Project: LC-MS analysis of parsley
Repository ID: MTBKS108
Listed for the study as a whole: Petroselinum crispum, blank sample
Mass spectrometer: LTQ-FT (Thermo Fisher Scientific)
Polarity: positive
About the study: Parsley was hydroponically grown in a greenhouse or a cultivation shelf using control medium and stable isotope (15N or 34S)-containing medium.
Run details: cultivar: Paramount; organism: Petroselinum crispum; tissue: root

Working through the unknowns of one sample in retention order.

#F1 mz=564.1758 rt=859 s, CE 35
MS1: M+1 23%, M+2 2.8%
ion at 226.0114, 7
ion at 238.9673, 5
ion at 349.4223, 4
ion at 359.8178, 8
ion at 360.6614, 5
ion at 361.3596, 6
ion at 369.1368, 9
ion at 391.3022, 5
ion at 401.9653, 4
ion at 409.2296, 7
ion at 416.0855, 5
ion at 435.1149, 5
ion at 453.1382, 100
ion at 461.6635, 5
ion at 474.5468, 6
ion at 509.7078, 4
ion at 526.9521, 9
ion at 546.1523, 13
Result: Candidate ion formulas, none certain: C23H36NO11P2+ (score 0.20, explains 45%). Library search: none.

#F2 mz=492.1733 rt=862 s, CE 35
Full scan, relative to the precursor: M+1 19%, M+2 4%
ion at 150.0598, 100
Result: [M+H]+ of C24H24F3N3O5; best candidate, uncertain: CCn1cc(C(=O)O)c(=O)c2cc(F)c(N3CCN(c4ccccc4OC)CC3)c(OC(F)F)c21. This scan alone may not settle the call. (p = 0.54).
Possible structures for C24H24F3N3O5 [M+H]+ (probability): CCn1cc(C(=O)O)c(=O)c2cc(F)c(N3CCN(c4ccccc4OC)CC3)c(OC(F)F)c21: 0.54; none of these: 0.46

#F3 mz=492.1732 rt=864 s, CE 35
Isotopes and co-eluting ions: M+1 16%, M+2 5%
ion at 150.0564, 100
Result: [M+H]+ of C24H24F3N3O5; best candidate, uncertain: CCn1cc(C(=O)O)c(=O)c2cc(F)c(N3CCN(c4ccccc4OC)CC3)c(OC(F)F)c21. This scan alone may not settle the call. (p = 0.54).
Possible structures for C24H24F3N3O5 [M+H]+ (probability): CCn1cc(C(=O)O)c(=O)c2cc(F)c(N3CCN(c4ccccc4OC)CC3)c(OC(F)F)c21: 0.54; none of these: 0.46
Assigned peaks: 150.0564: C5H9FNO3+

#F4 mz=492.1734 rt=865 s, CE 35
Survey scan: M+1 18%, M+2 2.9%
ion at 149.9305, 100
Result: Tentative composition C24H25F3N3O5+. This scan alone may not settle the call. Some main peaks are unassigned, so the spectrum may be mixed.

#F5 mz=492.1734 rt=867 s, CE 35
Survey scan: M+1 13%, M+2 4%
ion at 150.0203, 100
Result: [M+H]+ of C24H24F3N3O5; best candidate, uncertain: CCn1cc(C(=O)O)c(=O)c2cc(F)c(N3CCN(c4ccccc4OC)CC3)c(OC(F)F)c21. This scan alone may not settle the call. (p = 0.54).
Possible structures for C24H24F3N3O5 [M+H]+ (probability): CCn1cc(C(=O)O)c(=O)c2cc(F)c(N3CCN(c4ccccc4OC)CC3)c(OC(F)F)c21: 0.54; none of these: 0.46
Assigned peaks: 150.0203: C4H5FNO4+

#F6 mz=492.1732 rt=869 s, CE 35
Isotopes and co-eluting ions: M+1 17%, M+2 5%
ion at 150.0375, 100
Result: Tentative composition C24H25F3N3O5+. This scan alone may not settle the call.

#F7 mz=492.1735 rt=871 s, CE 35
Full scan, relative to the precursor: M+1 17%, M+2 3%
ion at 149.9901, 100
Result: Tentative composition C24H25F3N3O5+. This scan alone may not settle the call.

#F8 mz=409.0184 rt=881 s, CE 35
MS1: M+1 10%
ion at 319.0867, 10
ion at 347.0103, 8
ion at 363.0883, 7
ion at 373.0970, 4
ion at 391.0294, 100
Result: Likely inorganic or metal-containing ion. This scan alone may not settle the call. (p = 0.78)

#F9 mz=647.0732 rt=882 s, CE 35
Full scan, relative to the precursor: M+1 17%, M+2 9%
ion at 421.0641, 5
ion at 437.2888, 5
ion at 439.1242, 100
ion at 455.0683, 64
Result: Candidate ion formulas, none certain: C16H29N2O21P2+ (score 0.29, explains 80%). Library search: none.

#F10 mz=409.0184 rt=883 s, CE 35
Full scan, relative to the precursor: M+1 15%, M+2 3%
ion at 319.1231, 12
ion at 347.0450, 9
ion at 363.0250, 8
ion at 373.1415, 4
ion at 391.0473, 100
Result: Likely inorganic or metal-containing ion. This scan alone may not settle the call. (p = 0.78)

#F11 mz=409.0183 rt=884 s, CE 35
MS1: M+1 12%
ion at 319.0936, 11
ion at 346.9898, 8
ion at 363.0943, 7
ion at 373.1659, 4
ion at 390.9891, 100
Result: Likely inorganic or metal-containing ion. This scan alone may not settle the call. (p = 0.78)

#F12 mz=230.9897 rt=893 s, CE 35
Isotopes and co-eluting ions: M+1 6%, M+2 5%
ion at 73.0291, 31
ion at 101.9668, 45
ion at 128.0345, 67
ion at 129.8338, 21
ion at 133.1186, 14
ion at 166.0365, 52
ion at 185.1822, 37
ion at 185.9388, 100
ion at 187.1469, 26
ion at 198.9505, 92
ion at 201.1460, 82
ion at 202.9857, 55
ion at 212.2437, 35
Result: Low-mass fragments fit 73.0291 C3H5O2+. Formula: undetermined. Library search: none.

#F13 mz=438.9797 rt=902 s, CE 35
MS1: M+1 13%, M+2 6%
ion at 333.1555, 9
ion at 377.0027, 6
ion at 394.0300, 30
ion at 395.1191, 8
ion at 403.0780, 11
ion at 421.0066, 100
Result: Likely inorganic or metal-containing ion. This scan alone may not settle the call. (p = 0.78)

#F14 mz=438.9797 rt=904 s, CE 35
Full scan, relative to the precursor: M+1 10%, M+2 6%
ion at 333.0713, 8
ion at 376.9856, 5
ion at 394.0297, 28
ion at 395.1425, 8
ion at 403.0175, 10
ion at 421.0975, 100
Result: Likely inorganic or metal-containing ion. This scan alone may not settle the call. (p = 0.78)

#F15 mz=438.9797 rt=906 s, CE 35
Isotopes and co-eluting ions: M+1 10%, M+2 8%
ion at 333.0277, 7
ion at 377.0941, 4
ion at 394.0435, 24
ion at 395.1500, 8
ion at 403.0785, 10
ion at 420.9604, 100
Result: Likely inorganic or metal-containing ion. This scan alone may not settle the call. (p = 0.78)

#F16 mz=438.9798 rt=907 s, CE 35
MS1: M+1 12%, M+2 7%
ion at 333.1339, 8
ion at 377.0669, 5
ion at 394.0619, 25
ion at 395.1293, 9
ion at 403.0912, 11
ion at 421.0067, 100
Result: Likely inorganic or metal-containing ion. This scan alone may not settle the call. (p = 0.78)

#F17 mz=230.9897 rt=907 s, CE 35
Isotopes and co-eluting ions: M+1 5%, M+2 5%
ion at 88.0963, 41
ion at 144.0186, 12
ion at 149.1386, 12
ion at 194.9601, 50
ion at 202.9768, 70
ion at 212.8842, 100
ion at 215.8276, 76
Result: Likely inorganic or metal-containing ion. (p = 0.65)

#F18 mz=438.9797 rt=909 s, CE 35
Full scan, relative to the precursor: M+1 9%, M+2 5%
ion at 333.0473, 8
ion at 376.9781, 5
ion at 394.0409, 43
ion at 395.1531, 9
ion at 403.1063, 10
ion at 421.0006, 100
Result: Likely inorganic or metal-containing ion. This scan alone may not settle the call. (p = 0.78)

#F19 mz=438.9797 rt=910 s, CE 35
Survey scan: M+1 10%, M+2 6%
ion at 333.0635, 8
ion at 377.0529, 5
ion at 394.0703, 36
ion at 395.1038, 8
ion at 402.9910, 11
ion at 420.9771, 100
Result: Likely inorganic or metal-containing ion. This scan alone may not settle the call. (p = 0.78)
